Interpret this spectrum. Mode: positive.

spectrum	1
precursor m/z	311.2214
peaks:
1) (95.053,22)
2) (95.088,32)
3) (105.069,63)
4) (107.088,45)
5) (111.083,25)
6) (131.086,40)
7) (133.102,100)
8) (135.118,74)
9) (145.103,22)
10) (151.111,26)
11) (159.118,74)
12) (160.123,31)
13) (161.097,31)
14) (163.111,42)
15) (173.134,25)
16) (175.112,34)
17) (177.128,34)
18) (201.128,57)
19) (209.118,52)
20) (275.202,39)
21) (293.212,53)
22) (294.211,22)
Ion formula C18H31O4+; adduct and structure open. A better scan would help confirm this. Observed at 5.9 min.

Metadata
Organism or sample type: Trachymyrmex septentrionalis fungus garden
Instrument: maXis
Sample: method: C18 reversed phase, ESI positive, maXis Q-TOF; material: fungus garden; extract: dichloromethane:methanol 2:1
Dataset: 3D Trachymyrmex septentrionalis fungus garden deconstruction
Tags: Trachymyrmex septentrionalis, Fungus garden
